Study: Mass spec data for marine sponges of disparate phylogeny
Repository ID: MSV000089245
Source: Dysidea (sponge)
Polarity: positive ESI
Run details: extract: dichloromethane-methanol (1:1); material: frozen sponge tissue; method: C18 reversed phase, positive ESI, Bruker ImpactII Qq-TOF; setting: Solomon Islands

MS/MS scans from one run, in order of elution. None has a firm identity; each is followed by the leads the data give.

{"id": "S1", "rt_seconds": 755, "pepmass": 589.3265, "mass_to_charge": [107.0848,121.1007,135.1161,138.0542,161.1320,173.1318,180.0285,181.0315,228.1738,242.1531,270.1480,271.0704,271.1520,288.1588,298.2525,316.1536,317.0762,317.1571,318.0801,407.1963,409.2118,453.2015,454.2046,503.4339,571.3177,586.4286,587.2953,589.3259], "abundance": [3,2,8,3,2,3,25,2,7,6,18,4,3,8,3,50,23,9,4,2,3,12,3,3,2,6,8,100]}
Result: Best ion formula, uncertain: C35H45N2O6+. Confidence 0.65.
Peak formulas, by exact mass: 107.0848 C8H11+; 138.0542 C7H8NO2+; 161.1320 C12H17+; 173.1318 C13H17+; 180.0285 C8H6NO4+; 228.1738 C16H22N+; 242.1531 C16H20NO+; 270.1480 C17H20NO2+; 271.0704 C14H11N2O4+; 288.1588 C17H22NO3+; 298.2525 C21H32N+; 316.1536 C18H22NO4+; 317.0762 C15H13N2O6+; 407.1963 C24H27N2O4+; 409.2118 C24H29N2O4+; 453.2015 C25H29N2O6+; 589.3259 C35H45N2O6+ precursor

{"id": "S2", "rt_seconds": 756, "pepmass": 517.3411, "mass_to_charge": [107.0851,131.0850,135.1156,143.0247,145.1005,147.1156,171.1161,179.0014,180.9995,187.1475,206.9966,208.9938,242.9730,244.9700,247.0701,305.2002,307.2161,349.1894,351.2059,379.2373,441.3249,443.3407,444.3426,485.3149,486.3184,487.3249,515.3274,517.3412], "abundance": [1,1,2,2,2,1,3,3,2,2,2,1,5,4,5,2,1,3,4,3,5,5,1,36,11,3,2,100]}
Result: Best ion formula, uncertain: C33H45N2O3+. Confidence 0.81.
Peak formulas, by exact mass: 131.0850 C10H11+; 145.1005 C11H13+; 171.1161 C13H15+; 187.1475 C14H19+; 305.2002 C21H25N2+; 349.1894 C22H25N2O2+; 351.2059 C22H27N2O2+; 379.2373 C24H31N2O2+; 441.3249 C31H41N2+; 443.3407 C31H43N2+; 485.3149 C32H41N2O2+; 517.3412 C33H45N2O3+ precursor

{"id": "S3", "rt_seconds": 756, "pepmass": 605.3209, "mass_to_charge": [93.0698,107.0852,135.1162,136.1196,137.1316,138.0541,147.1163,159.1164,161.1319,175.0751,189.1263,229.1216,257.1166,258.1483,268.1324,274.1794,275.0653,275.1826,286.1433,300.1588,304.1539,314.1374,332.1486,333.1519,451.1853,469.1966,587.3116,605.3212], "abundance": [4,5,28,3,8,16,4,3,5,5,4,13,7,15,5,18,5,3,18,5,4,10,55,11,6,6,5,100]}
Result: Likely formula C35H44N2O7 ([M+H]+, ion C35H45N2O7+). Confidence 0.77.
Peak formulas, by exact mass: 93.0698 C7H9+; 107.0852 C8H11+; 137.1316 C10H17+; 138.0541 C7H8NO2+; 147.1163 C11H15+; 159.1164 C12H15+; 161.1319 C12H17+; 175.0751 C11H11O2+; 189.1263 C13H17O+; 229.1216 C15H17O2+; 257.1166 C16H17O3+; 258.1483 C16H20NO2+; 268.1324 C17H18NO2+; 274.1794 C17H24NO2+; 275.0653 C13H11N2O5+; 286.1433 C17H20NO3+; 300.1588 C18H22NO3+; 304.1539 C17H22NO4+; 314.1374 C18H20NO4+; 332.1486 C18H22NO5+; 451.1853 C25H27N2O6+; 469.1966 C25H29N2O7+; 587.3116 C35H43N2O6+; 605.3212 C35H45N2O7+ precursor

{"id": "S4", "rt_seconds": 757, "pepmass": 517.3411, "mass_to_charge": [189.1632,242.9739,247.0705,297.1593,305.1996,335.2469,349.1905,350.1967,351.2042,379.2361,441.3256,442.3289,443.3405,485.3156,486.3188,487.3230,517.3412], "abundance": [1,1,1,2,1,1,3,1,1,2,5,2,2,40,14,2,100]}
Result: Best ion formula, uncertain: C33H45N2O3+. Confidence 0.81.
Peak formulas, by exact mass: 297.1593 C18H21N2O2+; 349.1905 C22H25N2O2+; 379.2361 C24H31N2O2+; 441.3256 C31H41N2+; 443.3405 C31H43N2+; 485.3156 C32H41N2O2+; 517.3412 C33H45N2O3+ precursor

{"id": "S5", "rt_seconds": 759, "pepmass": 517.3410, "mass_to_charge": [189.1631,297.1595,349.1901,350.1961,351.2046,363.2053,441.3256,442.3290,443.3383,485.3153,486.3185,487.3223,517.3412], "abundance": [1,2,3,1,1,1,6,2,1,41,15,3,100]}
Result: Best ion formula, uncertain: C33H45N2O3+. Confidence 0.81.
Peak formulas, by exact mass: 297.1595 C18H21N2O2+; 349.1901 C22H25N2O2+; 441.3256 C31H41N2+; 485.3153 C32H41N2O2+; 517.3412 C33H45N2O3+ precursor

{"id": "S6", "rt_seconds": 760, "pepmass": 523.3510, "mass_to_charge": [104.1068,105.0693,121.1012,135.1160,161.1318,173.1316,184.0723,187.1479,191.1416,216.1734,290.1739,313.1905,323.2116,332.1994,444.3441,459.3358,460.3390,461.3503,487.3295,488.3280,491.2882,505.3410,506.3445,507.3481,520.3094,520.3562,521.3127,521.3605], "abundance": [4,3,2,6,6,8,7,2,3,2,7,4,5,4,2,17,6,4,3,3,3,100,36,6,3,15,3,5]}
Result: Likely formula C32H46N2O4 ([M+H]+, ion C32H47N2O4+). Confidence 0.79.
Peak formulas, by exact mass: 161.1318 C12H17+; 173.1316 C13H17+; 290.1739 C17H24NO3+; 323.2116 C21H27N2O+; 459.3358 C31H43N2O+; 505.3410 C32H45N2O3+

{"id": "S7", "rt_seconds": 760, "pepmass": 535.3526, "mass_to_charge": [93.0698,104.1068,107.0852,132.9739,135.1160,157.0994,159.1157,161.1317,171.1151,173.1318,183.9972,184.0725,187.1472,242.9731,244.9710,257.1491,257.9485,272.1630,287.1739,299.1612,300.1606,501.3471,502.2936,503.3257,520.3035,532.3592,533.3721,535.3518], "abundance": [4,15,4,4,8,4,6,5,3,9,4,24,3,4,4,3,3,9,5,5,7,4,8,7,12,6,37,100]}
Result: Neutral losses: CH4O to 503.3257. Fragments with one fitting formula: 173.1318 C13H17+, 161.1317 C12H17+, 107.0852 C8H11+, 104.1068 C5H14NO+, 93.0698 C7H9+. Formula: undetermined. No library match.

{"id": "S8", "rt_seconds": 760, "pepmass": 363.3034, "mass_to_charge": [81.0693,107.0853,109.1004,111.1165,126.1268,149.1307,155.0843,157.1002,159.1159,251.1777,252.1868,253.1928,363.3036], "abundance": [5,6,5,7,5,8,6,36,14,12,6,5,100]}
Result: Best ion formula, uncertain: C27H39+. Confidence 0.89.
Peak formulas, by exact mass: 81.0693 C6H9+; 107.0853 C8H11+; 109.1004 C8H13+; 111.1165 C8H15+; 155.0843 C12H11+; 157.1002 C12H13+; 159.1159 C12H15+; 252.1868 C19H24+•; 363.3036 C27H39+ precursor

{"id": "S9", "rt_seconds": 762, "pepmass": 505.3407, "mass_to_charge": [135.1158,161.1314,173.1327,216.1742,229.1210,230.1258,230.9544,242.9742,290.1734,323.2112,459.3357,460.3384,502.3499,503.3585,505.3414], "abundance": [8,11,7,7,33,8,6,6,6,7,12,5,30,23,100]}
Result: Best ion formula, uncertain: C32H45N2O3+. Confidence 0.51.
Peak formulas, by exact mass: 161.1314 C12H17+; 173.1327 C13H17+; 216.1742 C15H22N+; 229.1210 C15H17O2+; 290.1734 C17H24NO3+; 323.2112 C21H27N2O+; 459.3357 C31H43N2O+; 505.3414 C32H45N2O3+ precursor

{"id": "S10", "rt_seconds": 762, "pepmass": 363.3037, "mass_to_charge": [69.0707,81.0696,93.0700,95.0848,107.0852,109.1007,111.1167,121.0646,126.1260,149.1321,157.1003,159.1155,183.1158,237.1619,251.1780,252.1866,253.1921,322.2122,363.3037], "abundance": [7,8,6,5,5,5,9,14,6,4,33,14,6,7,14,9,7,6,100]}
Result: Best ion formula, uncertain: C27H39+. Confidence 0.89.
Peak formulas, by exact mass: 69.0707 C5H9+; 81.0696 C6H9+; 93.0700 C7H9+; 95.0848 C7H11+; 107.0852 C8H11+; 109.1007 C8H13+; 111.1167 C8H15+; 149.1321 C11H17+; 157.1003 C12H13+; 183.1158 C14H15+; 251.1780 C19H23+; 252.1866 C19H24+•; 363.3037 C27H39+ precursor

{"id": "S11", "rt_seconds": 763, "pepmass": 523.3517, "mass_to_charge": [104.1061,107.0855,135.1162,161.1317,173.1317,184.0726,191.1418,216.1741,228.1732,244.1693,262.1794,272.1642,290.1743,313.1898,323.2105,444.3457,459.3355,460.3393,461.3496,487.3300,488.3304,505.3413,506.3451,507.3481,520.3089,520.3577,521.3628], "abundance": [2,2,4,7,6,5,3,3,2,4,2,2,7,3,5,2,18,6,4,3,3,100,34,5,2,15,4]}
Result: Likely formula C32H46N2O4 ([M+H]+, ion C32H47N2O4+). Confidence 0.79.
Peak formulas, by exact mass: 161.1317 C12H17+; 173.1317 C13H17+; 290.1743 C17H24NO3+; 323.2105 C21H27N2O+; 459.3355 C31H43N2O+; 505.3413 C32H45N2O3+

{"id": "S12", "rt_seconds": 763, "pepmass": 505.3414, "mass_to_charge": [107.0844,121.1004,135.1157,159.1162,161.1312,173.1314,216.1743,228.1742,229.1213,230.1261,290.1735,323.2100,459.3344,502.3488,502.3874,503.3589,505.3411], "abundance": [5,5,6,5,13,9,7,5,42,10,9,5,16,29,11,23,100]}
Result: Best ion formula, uncertain: C32H45N2O3+. Confidence 0.51.
Peak formulas, by exact mass: 107.0844 C8H11+; 159.1162 C12H15+; 173.1314 C13H17+; 216.1743 C15H22N+; 228.1742 C16H22N+; 229.1213 C15H17O2+; 290.1735 C17H24NO3+; 323.2100 C21H27N2O+; 459.3344 C31H43N2O+; 505.3411 C32H45N2O3+ precursor

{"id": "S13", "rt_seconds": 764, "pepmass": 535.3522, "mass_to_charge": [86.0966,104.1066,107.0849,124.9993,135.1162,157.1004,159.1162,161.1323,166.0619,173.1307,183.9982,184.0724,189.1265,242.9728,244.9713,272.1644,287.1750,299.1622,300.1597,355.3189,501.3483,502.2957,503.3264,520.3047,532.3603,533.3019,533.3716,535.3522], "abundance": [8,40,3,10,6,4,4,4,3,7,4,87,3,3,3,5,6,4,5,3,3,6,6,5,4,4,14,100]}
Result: Fragments with one fitting formula: 159.1162 C12H15+, 104.1066 C5H14NO+, 86.0966 C5H12N+. Candidate ion formulas, none certain: C33H47N2O4+ 0.20. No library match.

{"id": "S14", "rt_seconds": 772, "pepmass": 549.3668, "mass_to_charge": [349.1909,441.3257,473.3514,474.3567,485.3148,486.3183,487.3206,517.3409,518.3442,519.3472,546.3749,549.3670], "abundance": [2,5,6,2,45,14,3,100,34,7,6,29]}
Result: Likely formula C34H48N2O4 ([M+H]+, ion C34H49N2O4+). Confidence 0.75.
Peak formulas, by exact mass: 441.3257 C31H41N2+; 473.3514 C32H45N2O+; 485.3148 C32H41N2O2+; 517.3409 C33H45N2O3+; 549.3670 C34H49N2O4+ precursor

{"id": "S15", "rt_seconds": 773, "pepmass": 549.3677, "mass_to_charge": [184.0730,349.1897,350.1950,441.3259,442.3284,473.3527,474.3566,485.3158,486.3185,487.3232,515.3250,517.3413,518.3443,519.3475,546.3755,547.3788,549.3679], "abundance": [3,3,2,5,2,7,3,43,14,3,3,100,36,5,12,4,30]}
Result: Likely formula C34H48N2O4 ([M+H]+, ion C34H49N2O4+). Confidence 0.75.
Peak formulas, by exact mass: 441.3259 C31H41N2+; 473.3527 C32H45N2O+; 485.3158 C32H41N2O2+; 517.3413 C33H45N2O3+; 549.3679 C34H49N2O4+ precursor

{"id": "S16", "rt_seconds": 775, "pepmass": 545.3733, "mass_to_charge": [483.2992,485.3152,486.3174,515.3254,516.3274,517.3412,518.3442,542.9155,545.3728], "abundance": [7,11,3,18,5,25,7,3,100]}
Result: Neutral losses: C2H4 to 517.3412. Candidate ion formulas, none certain: C35H49N2O3+ 0.41. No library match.

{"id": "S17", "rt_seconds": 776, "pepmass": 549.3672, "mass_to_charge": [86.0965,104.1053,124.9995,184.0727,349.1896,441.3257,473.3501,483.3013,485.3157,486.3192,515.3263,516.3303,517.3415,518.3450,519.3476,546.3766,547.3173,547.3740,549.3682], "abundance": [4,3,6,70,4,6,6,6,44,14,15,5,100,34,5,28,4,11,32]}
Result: Neutral losses: CH4O to 517.3415. Candidate ion formulas, none certain: C34H49N2O4+ 0.17. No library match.

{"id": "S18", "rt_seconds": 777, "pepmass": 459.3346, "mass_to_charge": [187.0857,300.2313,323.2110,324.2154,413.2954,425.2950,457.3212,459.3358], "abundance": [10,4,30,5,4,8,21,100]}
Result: Candidate ion formulas, none certain: C31H43N2O+ 0.25. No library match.

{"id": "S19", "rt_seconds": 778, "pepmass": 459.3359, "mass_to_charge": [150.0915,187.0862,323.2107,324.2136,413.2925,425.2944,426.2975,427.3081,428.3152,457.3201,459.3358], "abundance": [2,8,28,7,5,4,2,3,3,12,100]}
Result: Neutral losses: C2H6O to 413.2925. Candidate ion formulas, none certain: C31H43N2O+ 0.85. If right, neutral C31H42N2O, [M+H]+. Under C31H43N2O+: assigned ions: 427.3081 C30H39N2+, 425.2944 C30H37N2+, 413.2925 C29H37N2+, 323.2107 C21H27N2O+, 187.0862 C11H11N2O+, 150.0915 C9H12NO+. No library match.
